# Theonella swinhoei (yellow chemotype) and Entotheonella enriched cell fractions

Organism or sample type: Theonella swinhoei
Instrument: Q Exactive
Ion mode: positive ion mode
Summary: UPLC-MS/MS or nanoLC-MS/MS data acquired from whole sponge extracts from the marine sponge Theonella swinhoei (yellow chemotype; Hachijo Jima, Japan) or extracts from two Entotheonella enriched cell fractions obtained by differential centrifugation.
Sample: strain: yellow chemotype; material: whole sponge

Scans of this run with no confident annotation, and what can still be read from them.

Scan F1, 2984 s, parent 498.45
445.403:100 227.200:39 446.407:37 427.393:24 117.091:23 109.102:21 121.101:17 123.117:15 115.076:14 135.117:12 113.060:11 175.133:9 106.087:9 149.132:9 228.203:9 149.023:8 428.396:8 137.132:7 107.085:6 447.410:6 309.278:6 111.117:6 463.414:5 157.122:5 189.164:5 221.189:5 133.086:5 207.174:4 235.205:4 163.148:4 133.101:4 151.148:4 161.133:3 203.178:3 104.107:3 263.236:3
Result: Small ions: 123.117 C9H15+, 121.101 C9H13+, 117.091 C6H13O2+, 115.076 C6H11O2+, 113.060 C6H9O2+, 111.117 C8H15+, 109.102 C8H13+, 106.087 C4H12NO2+.

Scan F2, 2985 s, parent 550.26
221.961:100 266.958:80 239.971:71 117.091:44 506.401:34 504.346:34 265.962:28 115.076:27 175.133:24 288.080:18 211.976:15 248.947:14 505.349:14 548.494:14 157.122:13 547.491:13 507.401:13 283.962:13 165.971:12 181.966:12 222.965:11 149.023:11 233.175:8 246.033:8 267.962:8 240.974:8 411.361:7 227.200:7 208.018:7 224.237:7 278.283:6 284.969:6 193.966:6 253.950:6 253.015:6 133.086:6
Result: Small ions: 117.091 C6H13O2+, 115.076 C6H11O2+.

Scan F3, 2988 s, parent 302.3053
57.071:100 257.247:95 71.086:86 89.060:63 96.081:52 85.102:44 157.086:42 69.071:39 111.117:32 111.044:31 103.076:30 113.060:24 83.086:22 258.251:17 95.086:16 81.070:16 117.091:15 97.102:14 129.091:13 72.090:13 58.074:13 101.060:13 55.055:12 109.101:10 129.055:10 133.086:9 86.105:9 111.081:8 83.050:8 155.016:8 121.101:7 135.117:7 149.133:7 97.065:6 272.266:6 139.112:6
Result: Small ions: 117.091 C6H13O2+, 103.076 C5H11O2+, 101.060 C5H9O2+, 97.102 C7H13+, 97.065 C6H9O+, 96.081 C6H10N+, 95.086 C7H11+, 89.060 C4H9O2+, 85.102 C6H13+, 83.086 C6H11+, 83.050 C5H7O+, 81.070 C6H9+, 71.086 C5H11+, 69.071 C5H9+. Possible markers: 89.060 (polyethylene glycol unit).

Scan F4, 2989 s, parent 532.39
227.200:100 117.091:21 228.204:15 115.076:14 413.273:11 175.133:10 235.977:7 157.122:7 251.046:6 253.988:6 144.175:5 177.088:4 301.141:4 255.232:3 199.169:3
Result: Small ions: 117.091 C6H13O2+, 115.076 C6H11O2+.

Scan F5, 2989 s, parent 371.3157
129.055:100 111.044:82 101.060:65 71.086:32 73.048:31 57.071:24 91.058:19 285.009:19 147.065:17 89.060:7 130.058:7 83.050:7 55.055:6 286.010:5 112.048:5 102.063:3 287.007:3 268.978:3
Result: Small ions: 129.055 C6H9O3+, 111.044 C6H7O2+, 101.060 C5H9O2+, 89.060 C4H9O2+, 83.050 C5H7O+, 71.086 C5H11+. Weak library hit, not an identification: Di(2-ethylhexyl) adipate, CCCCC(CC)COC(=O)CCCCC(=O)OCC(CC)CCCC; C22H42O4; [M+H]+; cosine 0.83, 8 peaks.

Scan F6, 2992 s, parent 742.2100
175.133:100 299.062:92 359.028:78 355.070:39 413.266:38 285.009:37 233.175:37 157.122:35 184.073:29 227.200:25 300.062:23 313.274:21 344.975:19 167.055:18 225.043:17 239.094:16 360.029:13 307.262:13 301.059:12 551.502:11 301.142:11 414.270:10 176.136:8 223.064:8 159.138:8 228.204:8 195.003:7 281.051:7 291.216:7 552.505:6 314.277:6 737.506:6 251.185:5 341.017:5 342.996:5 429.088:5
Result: Reads as siloxane background ion.

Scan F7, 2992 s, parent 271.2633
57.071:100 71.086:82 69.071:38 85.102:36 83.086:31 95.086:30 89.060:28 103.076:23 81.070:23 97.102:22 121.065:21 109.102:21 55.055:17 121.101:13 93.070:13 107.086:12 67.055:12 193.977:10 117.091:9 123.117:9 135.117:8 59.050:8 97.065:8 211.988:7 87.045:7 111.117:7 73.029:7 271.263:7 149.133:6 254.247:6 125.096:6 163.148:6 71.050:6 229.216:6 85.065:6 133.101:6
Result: Small ions: 117.091 C6H13O2+, 111.117 C8H15+, 103.076 C5H11O2+, 97.102 C7H13+, 89.060 C4H9O2+, 87.045 C4H7O2+, 85.102 C6H13+, 85.065 C5H9O+, 83.086 C6H11+, 73.029 C3H5O2+, 71.086 C5H11+, 71.050 C4H7O+, 69.071 C5H9+, 67.055 C5H7+, 59.050 C3H7O+. Possible markers: 89.060 (polyethylene glycol unit).

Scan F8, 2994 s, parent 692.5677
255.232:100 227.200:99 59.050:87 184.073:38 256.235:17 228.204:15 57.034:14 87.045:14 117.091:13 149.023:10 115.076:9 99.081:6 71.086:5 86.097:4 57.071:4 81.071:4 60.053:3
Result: Small ions: 117.091 C6H13O2+, 115.076 C6H11O2+, 99.081 C6H11O+, 87.045 C4H7O2+, 71.086 C5H11+, 59.050 C3H7O+.

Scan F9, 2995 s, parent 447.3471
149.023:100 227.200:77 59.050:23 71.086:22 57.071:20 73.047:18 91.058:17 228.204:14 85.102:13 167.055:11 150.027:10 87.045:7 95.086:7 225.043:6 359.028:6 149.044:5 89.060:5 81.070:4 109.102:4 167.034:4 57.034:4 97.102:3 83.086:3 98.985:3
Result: Small ions: 95.086 C7H11+, 89.060 C4H9O2+, 87.045 C4H7O2+, 85.102 C6H13+, 71.086 C5H11+, 59.050 C3H7O+, 57.071 C4H9+.

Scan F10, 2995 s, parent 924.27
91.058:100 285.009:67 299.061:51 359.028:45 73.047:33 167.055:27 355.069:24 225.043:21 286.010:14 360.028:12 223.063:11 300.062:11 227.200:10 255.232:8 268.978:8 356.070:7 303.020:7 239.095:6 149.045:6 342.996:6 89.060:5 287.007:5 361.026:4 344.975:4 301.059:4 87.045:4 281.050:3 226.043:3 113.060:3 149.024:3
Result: Reads as siloxane background ion.

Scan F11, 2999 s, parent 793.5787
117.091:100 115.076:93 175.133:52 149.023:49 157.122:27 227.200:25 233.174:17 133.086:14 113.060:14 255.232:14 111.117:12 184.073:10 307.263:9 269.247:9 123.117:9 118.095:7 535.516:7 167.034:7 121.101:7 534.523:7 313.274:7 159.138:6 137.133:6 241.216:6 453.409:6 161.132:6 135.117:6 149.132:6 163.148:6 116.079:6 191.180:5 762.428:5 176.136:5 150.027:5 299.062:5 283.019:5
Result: Small ions: 123.117 C9H15+, 121.101 C9H13+, 117.091 C6H13O2+, 115.076 C6H11O2+, 113.060 C6H9O2+, 111.117 C8H15+.

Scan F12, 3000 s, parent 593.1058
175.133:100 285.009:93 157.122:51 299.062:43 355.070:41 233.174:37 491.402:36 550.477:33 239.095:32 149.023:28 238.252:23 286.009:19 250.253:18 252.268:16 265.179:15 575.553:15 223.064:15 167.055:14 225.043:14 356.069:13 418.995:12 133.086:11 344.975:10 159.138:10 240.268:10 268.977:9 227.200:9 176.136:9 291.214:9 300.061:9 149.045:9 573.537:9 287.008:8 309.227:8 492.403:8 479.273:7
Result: Reads as siloxane background ion.

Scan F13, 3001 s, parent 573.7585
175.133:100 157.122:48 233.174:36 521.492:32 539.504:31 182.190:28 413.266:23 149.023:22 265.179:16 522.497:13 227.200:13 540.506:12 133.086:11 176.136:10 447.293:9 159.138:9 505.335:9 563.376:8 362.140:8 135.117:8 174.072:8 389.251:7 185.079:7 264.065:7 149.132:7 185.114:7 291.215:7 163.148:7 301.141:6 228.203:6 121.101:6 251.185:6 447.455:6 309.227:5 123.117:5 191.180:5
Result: Small ions: 123.117 C9H15+, 121.101 C9H13+.

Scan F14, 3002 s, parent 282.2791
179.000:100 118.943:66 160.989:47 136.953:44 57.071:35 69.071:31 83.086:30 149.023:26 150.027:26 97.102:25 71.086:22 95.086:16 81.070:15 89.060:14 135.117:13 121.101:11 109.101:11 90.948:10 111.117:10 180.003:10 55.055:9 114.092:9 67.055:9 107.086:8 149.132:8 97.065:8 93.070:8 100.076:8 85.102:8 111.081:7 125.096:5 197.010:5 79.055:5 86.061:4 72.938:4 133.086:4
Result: Small ions: 114.092 C6H12NO+, 111.117 C8H15+, 111.081 C7H11O+, 109.101 C8H13+, 100.076 C5H10NO+, 97.102 C7H13+, 97.065 C6H9O+, 95.086 C7H11+, 85.102 C6H13+, 83.086 C6H11+, 81.070 C6H9+, 71.086 C5H11+, 69.071 C5H9+, 67.055 C5H7+, 57.071 C4H9+, 55.055 C4H7+.

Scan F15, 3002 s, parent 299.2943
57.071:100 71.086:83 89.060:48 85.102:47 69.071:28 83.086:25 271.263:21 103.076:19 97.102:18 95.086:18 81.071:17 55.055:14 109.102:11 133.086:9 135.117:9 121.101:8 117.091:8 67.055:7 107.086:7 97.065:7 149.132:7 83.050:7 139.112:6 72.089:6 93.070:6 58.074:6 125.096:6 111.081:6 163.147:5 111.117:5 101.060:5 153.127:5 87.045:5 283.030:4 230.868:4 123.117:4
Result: Small ions: 111.117 C8H15+, 103.076 C5H11O2+, 97.102 C7H13+, 97.065 C6H9O+, 95.086 C7H11+, 93.070 C7H9+, 89.060 C4H9O2+, 85.102 C6H13+, 83.086 C6H11+, 83.050 C5H7O+, 81.071 C6H9+, 71.086 C5H11+, 69.071 C5H9+, 67.055 C5H7+. Possible markers: 89.060 (polyethylene glycol unit).

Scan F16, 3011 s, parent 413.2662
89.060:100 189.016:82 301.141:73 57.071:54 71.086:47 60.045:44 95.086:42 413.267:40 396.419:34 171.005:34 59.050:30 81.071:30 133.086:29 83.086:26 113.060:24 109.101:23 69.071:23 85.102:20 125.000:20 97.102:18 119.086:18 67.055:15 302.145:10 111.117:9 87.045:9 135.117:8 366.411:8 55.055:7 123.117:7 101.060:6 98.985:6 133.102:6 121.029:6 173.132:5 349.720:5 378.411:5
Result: Small ions: 123.117 C9H15+, 119.086 C9H11+, 113.060 C6H9O2+, 111.117 C8H15+, 109.101 C8H13+, 101.060 C5H9O2+, 97.102 C7H13+, 95.086 C7H11+, 89.060 C4H9O2+, 87.045 C4H7O2+, 85.102 C6H13+, 83.086 C6H11+, 81.071 C6H9+, 71.086 C5H11+, 69.071 C5H9+, 67.055 C5H7+, 60.045 C2H6NO+, 59.050 C3H7O+, 57.071 C4H9+. Possible markers: 89.060 (polyethylene glycol unit).
